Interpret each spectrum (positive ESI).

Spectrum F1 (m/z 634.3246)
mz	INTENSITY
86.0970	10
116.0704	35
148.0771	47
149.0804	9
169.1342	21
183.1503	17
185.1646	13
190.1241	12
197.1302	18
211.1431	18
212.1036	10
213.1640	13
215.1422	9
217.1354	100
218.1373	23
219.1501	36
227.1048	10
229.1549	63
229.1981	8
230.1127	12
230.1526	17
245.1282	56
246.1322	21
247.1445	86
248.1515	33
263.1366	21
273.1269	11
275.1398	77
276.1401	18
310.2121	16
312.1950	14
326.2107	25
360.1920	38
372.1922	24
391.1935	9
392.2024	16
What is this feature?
Tentative composition C32H45N5NaO7+. Another ion of the same compound would help confirm this. Eluted at 3.9 min.

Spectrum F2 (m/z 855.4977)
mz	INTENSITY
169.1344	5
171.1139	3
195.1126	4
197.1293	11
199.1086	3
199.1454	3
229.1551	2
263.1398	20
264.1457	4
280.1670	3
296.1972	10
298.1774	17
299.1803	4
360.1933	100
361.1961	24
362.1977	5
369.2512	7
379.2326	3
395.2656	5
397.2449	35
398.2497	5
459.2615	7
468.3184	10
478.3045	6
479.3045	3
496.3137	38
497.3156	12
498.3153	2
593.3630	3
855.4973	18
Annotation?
Assigned ions: 296.1972 C15H26N3O3+, 263.1398 C14H19N2O3+, 197.1293 C10H17N2O2+. [M+H]+ of C43H66N8O10; a weak lead is CC(C)C(NC(=O)C(NC(=O)C1CCCN1C(=O)C(N)C(C)O)C(C)C)C(=O)NC(C(=O)N1CCCC1C(=O)N1CCCC1C(=O)NC(Cc1ccccc1)C(=O)O)C(C)C or something close to it. Likely class: Polypeptides. Eluted at 3.9 min.
Chance of each structure for C43H66N8O10 [M+H]+: CC(C)C(NC(=O)C(NC(=O)C1CCCN1C(=O)C(N)C(C)O)C(C)C)C(=O)NC(C(=O)N1CCCC1C(=O)N1CCCC1C(=O)NC(Cc1ccccc1)C(=O)O)C(C)C 0.61; other 0.39

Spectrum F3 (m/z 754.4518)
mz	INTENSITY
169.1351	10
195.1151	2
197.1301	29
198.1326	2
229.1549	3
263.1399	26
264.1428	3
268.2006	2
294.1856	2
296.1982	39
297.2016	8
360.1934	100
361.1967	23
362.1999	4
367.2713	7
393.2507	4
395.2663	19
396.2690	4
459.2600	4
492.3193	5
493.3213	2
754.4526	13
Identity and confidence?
Assigned ions: 263.1399 C14H19N2O3+, 197.1301 C10H17N2O2+, 169.1351 C9H17N2O+. C39H60N7O8+; most likely C39H59N7O8 as [M+H]+. No structure assigned. Eluted at 4.0 min.
Chance of each structure for C39H59N7O8 [M+H]+: CC(C)C(N)C(=O)N1CCCC1C(=O)NC(C(=O)NC(C(=O)N1CCCC1C(=O)N1CCCC1C(=O)NC(Cc1ccccc1)C(=O)O)C(C)C)C(C)C (in silico) 0.12; other 0.88

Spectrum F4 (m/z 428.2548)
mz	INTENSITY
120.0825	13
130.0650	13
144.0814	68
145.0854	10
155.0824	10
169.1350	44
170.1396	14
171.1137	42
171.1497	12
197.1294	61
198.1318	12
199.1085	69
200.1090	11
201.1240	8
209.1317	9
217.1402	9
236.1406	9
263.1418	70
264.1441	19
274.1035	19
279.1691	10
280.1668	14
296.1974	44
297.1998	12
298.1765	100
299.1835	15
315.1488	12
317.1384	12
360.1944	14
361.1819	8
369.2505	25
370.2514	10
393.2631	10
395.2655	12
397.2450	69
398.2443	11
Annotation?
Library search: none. Formula candidates: C24H34N3O4+ 0.22. Neutral losses: CH2O to 398.2443, C5H8 to 360.1944. Eluted at 4.0 min.

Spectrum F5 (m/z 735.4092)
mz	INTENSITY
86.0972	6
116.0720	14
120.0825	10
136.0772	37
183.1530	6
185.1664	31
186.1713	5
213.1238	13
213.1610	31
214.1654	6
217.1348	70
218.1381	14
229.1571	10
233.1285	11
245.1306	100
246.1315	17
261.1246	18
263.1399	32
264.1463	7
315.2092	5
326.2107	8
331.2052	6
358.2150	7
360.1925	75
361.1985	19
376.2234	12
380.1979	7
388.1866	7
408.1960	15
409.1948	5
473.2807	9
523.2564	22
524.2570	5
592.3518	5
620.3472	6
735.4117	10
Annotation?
[M+H]+ of C39H54N6O8; a weak lead is CC(C)CC(N)C(=O)NC(C(=O)NC(Cc1ccc(O)cc1)C(=O)N1CCCC1C(=O)NC(Cc1ccccc1)C(=O)N1CCCC1C(=O)O)C(C)C or something close to it. Eluted at 4.0 min.
Chance of each structure for C39H54N6O8 [M+H]+: CC(C)CC(N)C(=O)NC(C(=O)NC(Cc1ccc(O)cc1)C(=O)N1CCCC1C(=O)NC(Cc1ccccc1)C(=O)N1CCCC1C(=O)O)C(C)C 0.38; CCC(C)C(NC(=O)C(N)C(C)C)C(=O)NC(Cc1ccc(O)cc1)C(=O)N1CCCC1C(=O)NC(Cc1ccccc1)C(=O)N1CCCC1C(=O)O (in silico) 0.03; other 0.59

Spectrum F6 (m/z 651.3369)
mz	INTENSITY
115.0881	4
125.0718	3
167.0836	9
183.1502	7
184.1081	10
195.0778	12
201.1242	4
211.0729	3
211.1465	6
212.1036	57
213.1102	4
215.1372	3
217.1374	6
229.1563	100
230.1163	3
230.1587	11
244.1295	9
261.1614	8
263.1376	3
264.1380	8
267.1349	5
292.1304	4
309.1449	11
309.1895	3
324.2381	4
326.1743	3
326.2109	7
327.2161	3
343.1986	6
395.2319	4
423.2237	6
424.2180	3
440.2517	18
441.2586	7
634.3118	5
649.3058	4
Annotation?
C30H47N6O10+; most likely C30H46N6O10 as [M+H]+. No structure assigned. A better scan would help confirm this. Eluted at 4.0 min.

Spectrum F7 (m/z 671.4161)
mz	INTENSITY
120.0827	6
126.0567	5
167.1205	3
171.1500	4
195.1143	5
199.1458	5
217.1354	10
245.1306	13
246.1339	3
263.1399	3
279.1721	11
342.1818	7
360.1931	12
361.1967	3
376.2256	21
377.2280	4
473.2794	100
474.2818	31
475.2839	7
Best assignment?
[M+H]+ of C35H54N6O7; a weak lead is CC(C)CC(NC(=O)C(Cc1ccccc1)NC(=O)C1CCCN1C(=O)C1CCCN1C(=O)C(NC(=O)C(N)C(C)C)C(C)C)C(=O)O or something close to it. Eluted at 4.0 min.
Chance of each structure for C35H54N6O7 [M+H]+: CC(C)CC(NC(=O)C(Cc1ccccc1)NC(=O)C1CCCN1C(=O)C1CCCN1C(=O)C(NC(=O)C(N)C(C)C)C(C)C)C(=O)O 0.58; CCC(C)C(NC(=O)C(Cc1ccccc1)NC(=O)C1CCCN1C(=O)C1CCCN1C(=O)C(NC(=O)C(N)C(C)C)C(C)C)C(=O)O (in silico) 0.05; other 0.37

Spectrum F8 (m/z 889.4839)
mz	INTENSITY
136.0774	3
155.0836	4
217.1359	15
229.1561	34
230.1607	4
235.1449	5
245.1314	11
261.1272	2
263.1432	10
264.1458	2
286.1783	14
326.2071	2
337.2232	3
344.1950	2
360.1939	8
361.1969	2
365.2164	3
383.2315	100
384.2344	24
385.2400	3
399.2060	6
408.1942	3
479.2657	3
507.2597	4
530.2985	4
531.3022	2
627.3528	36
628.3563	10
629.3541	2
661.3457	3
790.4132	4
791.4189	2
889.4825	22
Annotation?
Fragment formulas: 263.1432 C19H19O+, 235.1449 C13H19N2O2+, 217.1359 C13H17N2O+. [M+H]+ of C46H64N8O10; a weak lead is CCC(C)C(NC(=O)C1CCCN1C(=O)CNC(=O)C1CCCN1C(=O)C(Cc1ccccc1)NC(=O)C1CCCN1C(=O)C(Cc1ccc(O)cc1)NC(=O)C(N)C(C)C)C(=O)O or something close to it. Eluted at 4.0 min.
Chance of each structure for C46H64N8O10 [M+H]+: CCC(C)C(NC(=O)C1CCCN1C(=O)CNC(=O)C1CCCN1C(=O)C(Cc1ccccc1)NC(=O)C1CCCN1C(=O)C(Cc1ccc(O)cc1)NC(=O)C(N)C(C)C)C(=O)O 0.38; other 0.62

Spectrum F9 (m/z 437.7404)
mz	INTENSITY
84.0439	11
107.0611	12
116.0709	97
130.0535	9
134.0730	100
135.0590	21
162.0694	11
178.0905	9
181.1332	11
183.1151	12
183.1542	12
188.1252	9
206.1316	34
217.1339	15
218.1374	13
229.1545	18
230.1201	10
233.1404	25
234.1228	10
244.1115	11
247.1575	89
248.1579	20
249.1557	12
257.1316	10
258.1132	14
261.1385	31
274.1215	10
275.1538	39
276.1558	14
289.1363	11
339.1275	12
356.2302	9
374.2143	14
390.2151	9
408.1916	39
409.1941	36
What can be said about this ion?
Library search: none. Formula: undetermined. Fragments with one fitting formula: 116.0709 C5H10NO2+. Eluted at 4.1 min.

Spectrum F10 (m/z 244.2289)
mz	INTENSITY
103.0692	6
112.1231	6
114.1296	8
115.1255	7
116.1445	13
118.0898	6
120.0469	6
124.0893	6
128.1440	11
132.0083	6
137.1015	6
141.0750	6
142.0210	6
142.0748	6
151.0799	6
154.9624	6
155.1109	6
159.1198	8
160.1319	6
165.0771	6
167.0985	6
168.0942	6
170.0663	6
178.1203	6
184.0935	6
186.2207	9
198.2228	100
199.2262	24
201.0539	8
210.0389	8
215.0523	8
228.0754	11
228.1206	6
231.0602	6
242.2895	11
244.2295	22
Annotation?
Fragment formulas: 198.2228 C13H28N+, 186.2207 C12H28N+, 160.1319 C8H18NO2+, 128.1440 C8H18N+, 116.1445 C7H18N+, 114.1296 C7H16N+. Tentative composition C14H30NO2+. Likely class: Carboxylic acids and derivatives. Eluted at 4.1 min.

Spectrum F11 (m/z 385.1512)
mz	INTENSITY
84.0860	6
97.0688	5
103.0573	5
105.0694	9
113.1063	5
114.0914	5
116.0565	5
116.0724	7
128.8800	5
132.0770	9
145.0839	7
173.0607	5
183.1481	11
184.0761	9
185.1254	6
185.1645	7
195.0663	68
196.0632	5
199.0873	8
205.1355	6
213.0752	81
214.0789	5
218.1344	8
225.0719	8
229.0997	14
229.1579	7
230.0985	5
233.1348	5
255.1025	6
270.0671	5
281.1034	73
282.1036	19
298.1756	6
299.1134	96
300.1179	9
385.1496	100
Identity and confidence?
Tentatively CC(O)CC(=O)OC(C)CC(=O)OC(C)CC(=O)OC(C)CC(=O)O (C16H26O9, [M+Na]+). A better scan would help confirm this. Eluted at 4.1 min.
Chance of each structure for C16H26O9 [M+Na]+: CC(O)CC(=O)OC(C)CC(=O)OC(C)CC(=O)OC(C)CC(=O)O 0.54; other 0.46

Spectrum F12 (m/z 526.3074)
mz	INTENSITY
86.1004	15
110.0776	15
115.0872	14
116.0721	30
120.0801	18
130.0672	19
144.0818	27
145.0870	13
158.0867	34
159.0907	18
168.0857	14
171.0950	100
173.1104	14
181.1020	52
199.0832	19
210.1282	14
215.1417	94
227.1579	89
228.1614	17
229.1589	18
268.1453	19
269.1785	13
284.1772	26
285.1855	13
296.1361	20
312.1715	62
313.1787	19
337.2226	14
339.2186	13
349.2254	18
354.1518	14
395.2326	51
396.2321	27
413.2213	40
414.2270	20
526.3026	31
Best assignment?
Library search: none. Formula: undetermined. Fragments with one fitting formula: 116.0721 C5H10NO2+, 115.0872 C5H11N2O+. Eluted at 4.1 min.

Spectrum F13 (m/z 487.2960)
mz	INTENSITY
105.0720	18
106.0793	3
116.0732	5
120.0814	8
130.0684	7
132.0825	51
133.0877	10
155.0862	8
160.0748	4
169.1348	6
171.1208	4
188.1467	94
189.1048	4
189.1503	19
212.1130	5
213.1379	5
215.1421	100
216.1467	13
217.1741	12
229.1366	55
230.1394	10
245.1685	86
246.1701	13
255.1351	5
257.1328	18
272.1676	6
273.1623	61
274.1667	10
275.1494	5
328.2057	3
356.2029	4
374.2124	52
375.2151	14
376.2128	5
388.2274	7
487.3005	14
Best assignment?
Peaks explained: 273.1623 C16H21N2O2+, 215.1421 C15H19O+. C26H39N4O5+; most likely C26H38N4O5 as [M+H]+. No structure assigned. Eluted at 4.2 min.

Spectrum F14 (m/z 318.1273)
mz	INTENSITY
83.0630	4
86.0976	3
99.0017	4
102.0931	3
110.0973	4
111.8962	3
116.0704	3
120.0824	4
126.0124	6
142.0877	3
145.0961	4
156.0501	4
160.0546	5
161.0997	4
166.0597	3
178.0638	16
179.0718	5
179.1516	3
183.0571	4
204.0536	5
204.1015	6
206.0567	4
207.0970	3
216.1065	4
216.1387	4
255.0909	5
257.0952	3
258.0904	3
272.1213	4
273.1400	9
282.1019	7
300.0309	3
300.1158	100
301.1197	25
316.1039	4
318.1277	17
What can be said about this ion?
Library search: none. Formula candidates: C16H17FN3O3+ 0.49. Neutral losses: H2O to 300.1158. Eluted at 4.2 min.

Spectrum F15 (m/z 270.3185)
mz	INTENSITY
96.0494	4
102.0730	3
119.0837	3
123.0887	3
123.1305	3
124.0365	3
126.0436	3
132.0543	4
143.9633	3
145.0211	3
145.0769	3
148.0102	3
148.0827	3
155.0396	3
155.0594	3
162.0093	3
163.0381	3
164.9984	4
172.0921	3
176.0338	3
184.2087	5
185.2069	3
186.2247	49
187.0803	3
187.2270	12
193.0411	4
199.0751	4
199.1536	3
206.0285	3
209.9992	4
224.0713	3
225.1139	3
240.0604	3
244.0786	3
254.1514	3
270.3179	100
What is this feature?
Tentative composition C18H40N+. A better scan would help confirm this. Eluted at 4.2 min.

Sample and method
Source given for the study: environmental samples
Acquired on: maXis
Preparation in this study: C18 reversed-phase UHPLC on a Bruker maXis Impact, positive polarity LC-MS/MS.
Setting: cave
Material: bacterial isolate
Project: Cave Bacteria Metabolic Profiling
